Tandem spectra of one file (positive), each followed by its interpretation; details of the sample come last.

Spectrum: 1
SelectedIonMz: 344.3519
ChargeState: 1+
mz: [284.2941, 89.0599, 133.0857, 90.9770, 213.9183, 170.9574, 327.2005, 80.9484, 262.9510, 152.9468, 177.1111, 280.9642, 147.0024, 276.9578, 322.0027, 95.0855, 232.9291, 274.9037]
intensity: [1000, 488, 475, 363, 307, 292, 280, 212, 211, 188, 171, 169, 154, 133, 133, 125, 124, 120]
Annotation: Best ion formula, uncertain: C21H46NO2+. Some main peaks are unassigned, so the spectrum may be mixed. Retention 249 s. Energy setting: 25.

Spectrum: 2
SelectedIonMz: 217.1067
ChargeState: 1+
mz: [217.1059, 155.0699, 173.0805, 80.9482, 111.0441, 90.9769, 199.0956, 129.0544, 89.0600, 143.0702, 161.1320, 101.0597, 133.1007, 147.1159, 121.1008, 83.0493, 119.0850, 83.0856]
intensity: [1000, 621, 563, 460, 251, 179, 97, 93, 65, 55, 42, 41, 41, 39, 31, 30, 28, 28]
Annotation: Likely formula C10H16O5 ([M+H]+, ion C10H17O5+). Retention 243 s. Energy setting: 25.
Possible structures (probability): Lactone G (AA-DEG), O=C1CCCCC(=O)OCCOCCO1 as [M+H]+: 29%; bis(2-hydroxyethyl) hexanedioate, O=C(CCCCC(=O)OCCO)OCCO as [M+H-H2O]+: 5%; none of these: 66%
Peak formulas, by exact mass: 217.1059: C10H17O5+ (precursor); 173.0805: C8H13O4+; 155.0699: C8H11O3+; 143.0702: C7H11O3+; 129.0544: C6H9O3+; 121.1008: C9H13+; 119.0850: C9H11+; 111.0441: C6H7O2+; 101.0597: C5H9O2+; 89.0600: C4H9O2+; 83.0856: C6H11+; 83.0493: C5H7O+

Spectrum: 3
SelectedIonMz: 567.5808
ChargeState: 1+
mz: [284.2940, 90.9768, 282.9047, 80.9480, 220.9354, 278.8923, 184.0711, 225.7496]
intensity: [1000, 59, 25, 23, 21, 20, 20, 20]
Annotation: Ion formula C36H75N2O2+; adduct and structure open. A better scan would help confirm this. Retention 249 s. Energy setting: 25.
Peak formulas, by exact mass: 284.2940: C18H38NO+

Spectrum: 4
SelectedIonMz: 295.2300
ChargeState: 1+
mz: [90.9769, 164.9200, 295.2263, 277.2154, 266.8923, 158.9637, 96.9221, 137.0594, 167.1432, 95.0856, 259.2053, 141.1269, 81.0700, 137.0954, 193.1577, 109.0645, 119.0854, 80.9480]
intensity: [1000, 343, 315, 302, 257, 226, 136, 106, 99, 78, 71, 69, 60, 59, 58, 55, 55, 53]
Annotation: By mass alone: 95.0856 C7H11+, 81.0700 C6H9+. Retention 247 s. Energy setting: 25.

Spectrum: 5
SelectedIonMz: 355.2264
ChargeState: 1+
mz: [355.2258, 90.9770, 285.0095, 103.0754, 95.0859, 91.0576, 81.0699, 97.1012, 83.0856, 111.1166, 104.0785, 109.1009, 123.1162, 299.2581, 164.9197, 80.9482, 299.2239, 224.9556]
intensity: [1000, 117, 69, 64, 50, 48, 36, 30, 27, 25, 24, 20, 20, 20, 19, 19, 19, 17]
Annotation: By mass alone: 111.1166 C8H15+, 109.1009 C8H13+, 103.0754 C5H11O2+, 97.1012 C7H13+, 95.0859 C7H11+, 83.0856 C6H11+, 81.0699 C6H9+. The spectrum may be mixed. Retention 242 s. Energy setting: 25.

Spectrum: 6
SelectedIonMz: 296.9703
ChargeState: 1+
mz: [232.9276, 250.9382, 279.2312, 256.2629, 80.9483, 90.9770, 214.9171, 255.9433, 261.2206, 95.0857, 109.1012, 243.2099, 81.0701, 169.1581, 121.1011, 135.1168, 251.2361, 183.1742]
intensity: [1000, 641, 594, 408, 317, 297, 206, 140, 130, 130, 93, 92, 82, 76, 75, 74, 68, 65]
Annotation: By mass alone: 95.0857 C7H11+, 81.0701 C6H9+. The spectrum may be mixed. Retention 245 s. Energy setting: 25.

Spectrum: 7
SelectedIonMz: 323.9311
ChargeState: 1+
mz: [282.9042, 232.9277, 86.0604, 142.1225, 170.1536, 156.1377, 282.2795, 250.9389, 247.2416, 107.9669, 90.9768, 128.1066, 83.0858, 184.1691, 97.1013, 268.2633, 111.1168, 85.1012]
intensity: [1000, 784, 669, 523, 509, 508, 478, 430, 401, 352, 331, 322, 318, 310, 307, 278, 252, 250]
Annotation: Reads as inorganic or metal-containing ion. A better scan would help confirm this. The spectrum may be mixed. Retention 245 s. Energy setting: 25.

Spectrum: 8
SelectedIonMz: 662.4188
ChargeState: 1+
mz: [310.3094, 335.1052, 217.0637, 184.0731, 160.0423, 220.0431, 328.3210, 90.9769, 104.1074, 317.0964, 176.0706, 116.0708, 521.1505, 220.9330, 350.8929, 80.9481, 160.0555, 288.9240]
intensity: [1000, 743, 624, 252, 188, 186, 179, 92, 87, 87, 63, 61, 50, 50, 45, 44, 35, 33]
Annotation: By mass alone: 116.0708 C5H10NO2+, 104.1074 C5H14NO+. Retention 248 s. Energy setting: 25.

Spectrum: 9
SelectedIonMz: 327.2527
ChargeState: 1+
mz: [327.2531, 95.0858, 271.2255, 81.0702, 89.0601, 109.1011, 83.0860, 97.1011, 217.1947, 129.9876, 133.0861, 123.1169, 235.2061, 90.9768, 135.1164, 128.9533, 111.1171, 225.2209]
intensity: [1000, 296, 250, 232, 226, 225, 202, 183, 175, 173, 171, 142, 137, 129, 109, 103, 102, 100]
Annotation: Tentatively the lipid MG 16:2 (C19H34O4, [M+H]+). Retention 245 s. Energy setting: 25.
Peak formulas, by exact mass: 327.2531: C19H35O4+ (precursor); 235.2061: C16H27O+; 225.2209: C15H29O+; 217.1947: C16H25+; 135.1164: C10H15+; 123.1169: C9H15+; 111.1171: C8H15+; 109.1011: C8H13+; 97.1011: C7H13+; 95.0858: C7H11+; 83.0860: C6H11+; 81.0702: C6H9+

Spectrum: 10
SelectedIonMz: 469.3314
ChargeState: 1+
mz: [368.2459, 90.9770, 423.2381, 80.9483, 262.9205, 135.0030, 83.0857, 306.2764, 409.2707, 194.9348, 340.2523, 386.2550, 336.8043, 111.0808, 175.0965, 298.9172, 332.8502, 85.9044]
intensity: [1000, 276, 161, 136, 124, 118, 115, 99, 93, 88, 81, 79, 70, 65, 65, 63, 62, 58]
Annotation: By mass alone: 111.0808 C7H11O+, 83.0857 C6H11+. Retention 248 s. Energy setting: 25.

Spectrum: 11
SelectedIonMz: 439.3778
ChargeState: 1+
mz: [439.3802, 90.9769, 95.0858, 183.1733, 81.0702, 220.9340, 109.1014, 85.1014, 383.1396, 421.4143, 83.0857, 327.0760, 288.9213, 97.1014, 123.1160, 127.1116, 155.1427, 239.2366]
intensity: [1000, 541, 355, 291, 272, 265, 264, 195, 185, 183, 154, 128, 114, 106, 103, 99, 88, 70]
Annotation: By mass alone: 155.1427 C10H19O+, 127.1116 C8H15O+, 109.1014 C8H13+, 97.1014 C7H13+, 95.0858 C7H11+, 85.1014 C6H13+, 83.0857 C6H11+, 81.0702 C6H9+. Retention 244 s. Energy setting: 25.

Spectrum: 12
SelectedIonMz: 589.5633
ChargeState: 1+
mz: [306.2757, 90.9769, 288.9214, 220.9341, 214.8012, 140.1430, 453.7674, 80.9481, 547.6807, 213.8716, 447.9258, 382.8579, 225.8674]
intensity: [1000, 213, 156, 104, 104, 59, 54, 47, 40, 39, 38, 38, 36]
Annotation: Ion formula C36H74N2NaO2+; adduct and structure open. This ion alone may not settle the call. Retention 249 s. Energy setting: 25.

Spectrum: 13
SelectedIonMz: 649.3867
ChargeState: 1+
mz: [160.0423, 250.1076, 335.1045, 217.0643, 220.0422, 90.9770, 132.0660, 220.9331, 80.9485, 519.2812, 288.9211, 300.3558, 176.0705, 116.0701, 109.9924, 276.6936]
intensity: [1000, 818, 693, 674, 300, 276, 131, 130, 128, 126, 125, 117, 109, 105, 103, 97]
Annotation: By mass alone: 132.0660 C5H10NO3+. Tentative formulas, best first: C35H57N2O7S+, score 0.12. Retention 244 s. Energy setting: 25.

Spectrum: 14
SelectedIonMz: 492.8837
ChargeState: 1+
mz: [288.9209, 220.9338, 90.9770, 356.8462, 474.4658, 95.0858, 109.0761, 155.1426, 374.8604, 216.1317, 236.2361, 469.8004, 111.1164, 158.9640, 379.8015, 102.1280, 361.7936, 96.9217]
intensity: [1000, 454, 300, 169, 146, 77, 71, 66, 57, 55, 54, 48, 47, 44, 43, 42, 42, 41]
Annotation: Reads as inorganic or metal-containing ion. Retention 243 s. Energy setting: 25.

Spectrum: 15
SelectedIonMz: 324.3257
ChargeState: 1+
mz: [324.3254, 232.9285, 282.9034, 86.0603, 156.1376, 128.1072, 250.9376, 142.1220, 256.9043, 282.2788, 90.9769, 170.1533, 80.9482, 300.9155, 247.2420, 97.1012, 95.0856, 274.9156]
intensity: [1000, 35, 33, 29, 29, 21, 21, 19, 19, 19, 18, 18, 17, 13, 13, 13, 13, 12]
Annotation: Likely formula C21H41NO ([M+H]+, ion C21H42NO+). Class: Fatty Acyls. Retention 246 s. Energy setting: 25.
Possible structures for C21H41NO [M+H]+ (probability): N-propyloctadec-9-enamide, CCCCCCCCC=CCCCCCCCC(=O)NCCC: 29%; none of these: 71%
Peak formulas, by exact mass: 324.3254: C21H42NO+ (precursor); 282.2788: C18H36NO+; 247.2420: C18H31+; 170.1533: C10H20NO+; 156.1376: C9H18NO+; 142.1220: C8H16NO+; 128.1072: C7H14NO+; 97.1012: C7H13+; 95.0856: C7H11+; 86.0603: C4H8NO+

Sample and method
Source: Homo sapiens
Instrument: ABI Sciex 6600 TripleTOF
Genotype: wild type
Strain: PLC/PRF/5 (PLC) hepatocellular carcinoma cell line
Material: Cultured cells
Run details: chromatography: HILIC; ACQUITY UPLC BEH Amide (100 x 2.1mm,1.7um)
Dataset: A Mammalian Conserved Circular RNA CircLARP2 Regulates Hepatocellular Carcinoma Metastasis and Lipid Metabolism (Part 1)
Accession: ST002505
